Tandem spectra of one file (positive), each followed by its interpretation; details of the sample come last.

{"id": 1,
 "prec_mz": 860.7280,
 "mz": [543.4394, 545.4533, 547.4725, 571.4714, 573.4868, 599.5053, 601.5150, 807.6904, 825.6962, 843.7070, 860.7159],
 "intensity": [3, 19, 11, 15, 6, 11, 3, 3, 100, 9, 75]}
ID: C53H98NO7+; most likely C53H94O7 as [M+NH4]+. No structure assigned. Class: Glycerolipids. RT 502 s.
Fragment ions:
  m/z 545.4533 C35H61O4+
  m/z 547.4725 C35H63O4+
  m/z 571.4714 C37H63O4+
  m/z 573.4868 C37H65O4+
  m/z 599.5053 C39H67O4+
  m/z 825.6962 C53H93O6+ (H2O + NH3 lost)
  m/z 843.7070 C53H95O7+ (NH3 lost)

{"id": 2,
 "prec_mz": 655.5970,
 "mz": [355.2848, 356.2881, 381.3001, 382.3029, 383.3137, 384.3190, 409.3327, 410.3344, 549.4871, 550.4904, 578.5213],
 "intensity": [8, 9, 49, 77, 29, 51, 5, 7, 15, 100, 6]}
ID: Tentative composition C39H79N2O5+. This ion alone may not settle the call. RT 504 s.

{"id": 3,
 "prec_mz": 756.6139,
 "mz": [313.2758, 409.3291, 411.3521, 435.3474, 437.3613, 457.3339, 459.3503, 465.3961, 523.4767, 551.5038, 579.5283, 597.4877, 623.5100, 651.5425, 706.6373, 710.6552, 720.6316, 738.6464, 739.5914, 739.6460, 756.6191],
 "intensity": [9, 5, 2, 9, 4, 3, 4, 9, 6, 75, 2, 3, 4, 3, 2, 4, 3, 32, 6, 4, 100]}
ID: Tentative composition C47H82NO6+. RT 510 s.
Fragment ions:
  m/z 313.2758 C19H37O3+
  m/z 409.3291 C25H45O4+
  m/z 435.3474 C27H47O4+
  m/z 437.3613 C27H49O4+
  m/z 459.3503 C29H47O4+
  m/z 465.3961 C29H53O4+
  m/z 551.5038 C35H67O4+
  m/z 623.5100 C41H67O4+
  m/z 739.5914 C47H79O6+ (NH3 lost)
  m/z 756.6191 C47H82NO6+ (precursor)

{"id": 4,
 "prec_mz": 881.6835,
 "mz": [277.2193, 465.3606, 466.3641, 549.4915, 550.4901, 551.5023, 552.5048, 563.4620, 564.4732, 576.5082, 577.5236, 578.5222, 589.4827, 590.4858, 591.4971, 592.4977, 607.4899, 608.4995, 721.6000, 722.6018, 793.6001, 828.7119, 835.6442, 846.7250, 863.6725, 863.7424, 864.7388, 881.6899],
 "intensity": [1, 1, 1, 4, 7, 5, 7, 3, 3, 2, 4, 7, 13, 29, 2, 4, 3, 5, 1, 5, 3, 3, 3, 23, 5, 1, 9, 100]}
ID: Tentative composition C53H94NaO8+. RT 512 s.
Fragment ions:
  m/z 277.2193 C18H29O2+
  m/z 465.3606 C28H49O5+
  m/z 563.4620 C33H64NaO5+
  m/z 577.5236 C37H69O4+
  m/z 793.6001 C48H82NaO7+ (C5H12O lost)
  m/z 835.6442 C51H88NaO7+ (C2H6O lost)
  m/z 863.6725 C53H92NaO7+ (H2O lost)
  m/z 881.6899 C53H94NaO8+ (precursor)

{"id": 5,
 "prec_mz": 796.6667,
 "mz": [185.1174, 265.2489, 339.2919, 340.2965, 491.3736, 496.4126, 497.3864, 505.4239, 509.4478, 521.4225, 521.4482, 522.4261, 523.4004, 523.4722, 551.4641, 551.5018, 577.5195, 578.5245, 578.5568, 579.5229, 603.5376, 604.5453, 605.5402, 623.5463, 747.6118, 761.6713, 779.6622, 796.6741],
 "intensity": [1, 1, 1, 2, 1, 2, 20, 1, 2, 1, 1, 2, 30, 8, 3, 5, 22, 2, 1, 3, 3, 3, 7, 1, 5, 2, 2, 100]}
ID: C47H90NO8+; most likely C47H86O8 as [M+NH4]+. No structure assigned. Class: Glycerolipids. RT 514 s.
Chance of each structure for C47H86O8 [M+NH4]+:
  0.10 CCCCCCCCC=CCCCCCCCC(=O)OCC(COC(=O)CCCCCCCCCCCCCCC)OC(=O)CCCCCCCC(=O)OC (in silico)
  0.08 CCCCCCCCC=CCCCCCCCC(=O)OC(COC(=O)CCCCCCCCCCCCCCC)COC(=O)CCCCCCCC(=O)OC (in silico)
  0.82 other
Fragment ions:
  m/z 185.1174 C10H17O3+
  m/z 339.2919 C21H39O3+
  m/z 497.3864 C29H53O6+
  m/z 505.4239 C32H57O4+
  m/z 521.4225 C32H57O5+
  m/z 523.4004 C31H55O6+
  m/z 523.4722 C33H63O4+
  m/z 551.4641 C34H63O5+
  m/z 551.5018 C35H67O4+
  m/z 577.5195 C37H69O4+
  m/z 603.5376 C39H71O4+
  m/z 605.5402 C35H73O7+
  m/z 747.6118 C46H83O7+ (CH7NO lost)
  m/z 796.6741 C47H90NO8+ (precursor)

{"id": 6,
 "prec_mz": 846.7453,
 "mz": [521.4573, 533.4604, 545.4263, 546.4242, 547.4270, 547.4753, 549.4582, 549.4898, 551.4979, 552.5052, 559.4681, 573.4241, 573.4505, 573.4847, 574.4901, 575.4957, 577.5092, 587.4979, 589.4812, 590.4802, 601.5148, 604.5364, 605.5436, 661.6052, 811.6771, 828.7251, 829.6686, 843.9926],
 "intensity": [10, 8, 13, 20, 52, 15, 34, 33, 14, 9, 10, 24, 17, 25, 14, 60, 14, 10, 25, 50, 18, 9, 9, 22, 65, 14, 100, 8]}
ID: Tentative composition C53H100NO6+. RT 515 s.
Fragment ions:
  m/z 521.4573 C33H61O4+
  m/z 533.4604 C34H61O4+
  m/z 547.4753 C35H63O4+
  m/z 549.4898 C35H65O4+
  m/z 573.4847 C37H65O4+
  m/z 589.4812 C37H65O5+
  m/z 590.4802 C36H64NO5+
  m/z 604.5364 C38H70NO4+

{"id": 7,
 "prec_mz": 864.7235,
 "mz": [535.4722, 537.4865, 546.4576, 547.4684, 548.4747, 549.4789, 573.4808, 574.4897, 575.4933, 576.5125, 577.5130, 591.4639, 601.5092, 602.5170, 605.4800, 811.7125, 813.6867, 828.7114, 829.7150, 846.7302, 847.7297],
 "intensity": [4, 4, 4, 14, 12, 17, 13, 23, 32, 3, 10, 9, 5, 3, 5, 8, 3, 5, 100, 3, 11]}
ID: The ion is C52H98NO8+. This scan alone may not settle the call. RT 518 s.
Fragment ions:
  m/z 547.4684 C35H63O4+
  m/z 574.4897 C36H64NO4+
  m/z 575.4933 C33H67O7+
  m/z 591.4639 C36H63O6+
  m/z 601.5092 C35H69O7+
  m/z 605.4800 C37H65O6+
  m/z 828.7114 C52H94NO6+ (2 H2O lost)

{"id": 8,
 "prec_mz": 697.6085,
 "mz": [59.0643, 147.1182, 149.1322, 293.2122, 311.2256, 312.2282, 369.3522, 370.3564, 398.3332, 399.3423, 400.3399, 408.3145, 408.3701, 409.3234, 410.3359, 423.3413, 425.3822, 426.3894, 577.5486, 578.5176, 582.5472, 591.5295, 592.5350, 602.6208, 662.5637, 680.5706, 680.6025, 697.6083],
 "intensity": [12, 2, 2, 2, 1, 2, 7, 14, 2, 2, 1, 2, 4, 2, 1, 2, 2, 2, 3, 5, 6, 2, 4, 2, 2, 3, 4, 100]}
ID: By mass alone: 147.1182 C11H15+. RT 519 s.

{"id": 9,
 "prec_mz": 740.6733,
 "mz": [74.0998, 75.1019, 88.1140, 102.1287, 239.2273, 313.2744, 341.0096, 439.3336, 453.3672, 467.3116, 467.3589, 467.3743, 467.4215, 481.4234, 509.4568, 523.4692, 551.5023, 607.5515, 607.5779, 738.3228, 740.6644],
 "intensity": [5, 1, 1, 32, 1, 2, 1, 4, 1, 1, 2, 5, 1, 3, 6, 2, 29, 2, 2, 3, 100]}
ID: Tentative formulas, best first: C45H90NO6+, score 0.71. Under C45H90NO6+: fragments: 607.5779 C43H75O+, 551.5023 C35H67O4+, 523.4692 C33H63O4+, 509.4568 C32H61O4+, 481.4234 C30H57O4+, 313.2744 C19H37O3+. RT 522 s.

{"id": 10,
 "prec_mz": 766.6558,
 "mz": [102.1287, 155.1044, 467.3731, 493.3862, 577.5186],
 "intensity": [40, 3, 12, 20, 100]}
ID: Tentative composition C46H88NO7+. Class: Glycerolipids. This scan alone may not settle the call. RT 523 s.
Fragment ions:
  m/z 467.3731 C28H51O5+
  m/z 493.3862 C30H53O5+
  m/z 577.5186 C37H69O4+

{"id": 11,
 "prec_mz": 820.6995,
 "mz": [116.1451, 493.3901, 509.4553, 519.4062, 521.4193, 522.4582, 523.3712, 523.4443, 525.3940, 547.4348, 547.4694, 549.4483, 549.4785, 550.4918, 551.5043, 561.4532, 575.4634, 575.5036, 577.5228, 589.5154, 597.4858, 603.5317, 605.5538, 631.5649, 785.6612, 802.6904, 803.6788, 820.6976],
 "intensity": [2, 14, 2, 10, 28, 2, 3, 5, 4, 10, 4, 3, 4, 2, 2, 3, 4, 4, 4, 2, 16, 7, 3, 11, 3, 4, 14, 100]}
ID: Tentative composition C50H94NO7+. RT 525 s.
Fragment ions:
  m/z 493.3901 C30H53O5+
  m/z 509.4553 C32H61O4+
  m/z 519.4062 C32H55O5+
  m/z 521.4193 C32H57O5+
  m/z 547.4348 C34H59O5+
  m/z 547.4694 C35H63O4+
  m/z 549.4483 C34H61O5+
  m/z 551.5043 C35H67O4+
  m/z 561.4532 C35H61O5+
  m/z 575.4634 C36H63O5+
  m/z 575.5036 C37H67O4+
  m/z 577.5228 C37H69O4+
  m/z 589.5154 C38H69O4+
  m/z 603.5317 C39H71O4+
  m/z 605.5538 C39H73O4+
  m/z 631.5649 C41H75O4+
  m/z 785.6612 C50H89O6+ (H2O + NH3 lost)
  m/z 802.6904 C50H92NO6+ (H2O lost)
  m/z 803.6788 C50H91O7+ (NH3 lost)
  m/z 820.6976 C50H94NO7+ (precursor)

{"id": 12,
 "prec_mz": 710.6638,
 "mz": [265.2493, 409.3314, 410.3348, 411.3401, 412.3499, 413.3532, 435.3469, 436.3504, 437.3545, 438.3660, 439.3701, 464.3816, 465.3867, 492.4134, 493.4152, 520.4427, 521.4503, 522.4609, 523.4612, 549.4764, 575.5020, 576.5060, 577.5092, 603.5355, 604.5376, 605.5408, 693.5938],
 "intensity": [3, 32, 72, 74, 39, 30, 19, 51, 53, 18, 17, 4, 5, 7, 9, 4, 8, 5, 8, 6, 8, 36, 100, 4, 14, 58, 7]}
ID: Tentative composition C44H88NO5+. Some main peaks are unassigned, so the spectrum may be mixed. RT 527 s.

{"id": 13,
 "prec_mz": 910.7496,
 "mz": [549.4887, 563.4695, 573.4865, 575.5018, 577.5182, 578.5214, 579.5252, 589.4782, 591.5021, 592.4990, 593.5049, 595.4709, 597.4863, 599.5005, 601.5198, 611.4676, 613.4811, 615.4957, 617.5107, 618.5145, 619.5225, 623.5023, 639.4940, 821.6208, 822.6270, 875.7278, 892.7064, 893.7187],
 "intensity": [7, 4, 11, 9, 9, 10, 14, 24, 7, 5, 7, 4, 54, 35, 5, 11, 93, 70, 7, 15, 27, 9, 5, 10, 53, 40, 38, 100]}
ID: Tentative composition C55H101NNaO7+. This ion alone may not settle the call. RT 528 s.
Fragment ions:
  m/z 589.4782 C35H66NaO5+
  m/z 592.4990 C36H66NO5+
  m/z 595.4709 C37H64NaO4+
  m/z 611.4676 C37H64NaO5+
  m/z 618.5145 C38H68NO5+
  m/z 623.5023 C39H68NaO4+
  m/z 639.4940 C39H68NaO5+
  m/z 893.7187 C55H98NaO7+ (NH3 lost)

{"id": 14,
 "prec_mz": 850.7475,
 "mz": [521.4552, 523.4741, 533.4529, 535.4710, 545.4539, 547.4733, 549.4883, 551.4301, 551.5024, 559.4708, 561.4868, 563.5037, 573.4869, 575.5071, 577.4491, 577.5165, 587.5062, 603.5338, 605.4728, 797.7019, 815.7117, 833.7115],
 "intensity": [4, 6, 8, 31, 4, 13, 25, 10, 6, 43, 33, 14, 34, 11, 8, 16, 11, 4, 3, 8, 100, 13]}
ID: Tentative composition C52H100NO7+. RT 531 s.
Fragment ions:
  m/z 521.4552 C33H61O4+
  m/z 523.4741 C33H63O4+
  m/z 533.4529 C34H61O4+
  m/z 535.4710 C34H63O4+
  m/z 547.4733 C35H63O4+
  m/z 549.4883 C35H65O4+
  m/z 551.4301 C33H59O6+
  m/z 551.5024 C35H67O4+
  m/z 561.4868 C36H65O4+
  m/z 563.5037 C36H67O4+
  m/z 575.5071 C37H67O4+
  m/z 577.5165 C37H69O4+
  m/z 603.5338 C39H71O4+
  m/z 797.7019 C52H93O5+ (2 H2O + NH3 lost)
  m/z 815.7117 C52H95O6+ (H2O + NH3 lost)

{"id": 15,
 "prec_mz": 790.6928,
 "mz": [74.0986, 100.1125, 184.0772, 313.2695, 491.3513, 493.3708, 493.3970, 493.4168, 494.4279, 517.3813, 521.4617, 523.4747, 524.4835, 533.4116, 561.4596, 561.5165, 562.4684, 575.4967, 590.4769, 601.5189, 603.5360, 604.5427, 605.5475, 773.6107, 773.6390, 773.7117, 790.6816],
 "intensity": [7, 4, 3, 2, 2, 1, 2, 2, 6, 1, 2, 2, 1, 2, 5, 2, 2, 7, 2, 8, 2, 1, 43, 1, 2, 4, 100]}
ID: Tentative composition C49H92NO6+. RT 532 s.
Fragment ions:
  m/z 184.0772 C12H10NO+
  m/z 521.4617 C33H61O4+
  m/z 523.4747 C33H63O4+
  m/z 590.4769 C36H64NO5+
  m/z 601.5189 C39H69O4+
  m/z 603.5360 C39H71O4+
  m/z 605.5475 C39H73O4+

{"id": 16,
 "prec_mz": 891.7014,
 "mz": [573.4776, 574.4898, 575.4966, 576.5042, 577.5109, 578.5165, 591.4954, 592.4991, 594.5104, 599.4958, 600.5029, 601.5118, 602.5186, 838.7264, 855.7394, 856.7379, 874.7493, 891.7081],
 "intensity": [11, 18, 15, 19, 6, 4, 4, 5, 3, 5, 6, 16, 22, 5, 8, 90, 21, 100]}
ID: Tentative composition C55H96NaO7+. This ion alone may not settle the call. RT 533 s.

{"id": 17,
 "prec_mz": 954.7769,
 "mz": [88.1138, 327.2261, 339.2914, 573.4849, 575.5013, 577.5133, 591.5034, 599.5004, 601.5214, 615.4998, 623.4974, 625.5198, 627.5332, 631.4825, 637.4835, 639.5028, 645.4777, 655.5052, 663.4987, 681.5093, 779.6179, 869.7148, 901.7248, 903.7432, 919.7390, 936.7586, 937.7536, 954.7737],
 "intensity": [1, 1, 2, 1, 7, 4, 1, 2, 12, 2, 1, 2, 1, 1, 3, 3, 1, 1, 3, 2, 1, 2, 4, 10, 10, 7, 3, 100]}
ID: Precursor loses NH3 to 937.7536, H2O + NH3 to 919.7390. By mass alone: 88.1138 C5H14N+. RT 533 s.

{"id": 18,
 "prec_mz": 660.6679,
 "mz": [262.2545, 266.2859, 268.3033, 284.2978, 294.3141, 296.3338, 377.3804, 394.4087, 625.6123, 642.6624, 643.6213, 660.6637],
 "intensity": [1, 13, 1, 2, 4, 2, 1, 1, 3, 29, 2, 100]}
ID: The ion is C44H86NO2+. RT 534 s.

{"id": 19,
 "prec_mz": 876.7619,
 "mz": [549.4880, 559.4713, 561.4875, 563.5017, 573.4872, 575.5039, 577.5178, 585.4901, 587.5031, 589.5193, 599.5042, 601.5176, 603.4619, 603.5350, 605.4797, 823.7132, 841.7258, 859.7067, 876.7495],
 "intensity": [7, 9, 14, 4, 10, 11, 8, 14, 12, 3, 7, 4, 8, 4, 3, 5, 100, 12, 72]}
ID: Tentative composition C54H102NO7+. RT 535 s.
Fragment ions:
  m/z 549.4880 C35H65O4+
  m/z 559.4713 C36H63O4+
  m/z 561.4875 C36H65O4+
  m/z 563.5017 C36H67O4+
  m/z 573.4872 C37H65O4+
  m/z 575.5039 C37H67O4+
  m/z 577.5178 C37H69O4+
  m/z 587.5031 C38H67O4+
  m/z 823.7132 C54H95O5+ (2 H2O + NH3 lost)
  m/z 841.7258 C54H97O6+ (H2O + NH3 lost)

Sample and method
Organism or sample type: Homo sapiens
Sample: time: 7 days; dose: 1 uM; material: white adipose tissue; method: positive ion mode
Data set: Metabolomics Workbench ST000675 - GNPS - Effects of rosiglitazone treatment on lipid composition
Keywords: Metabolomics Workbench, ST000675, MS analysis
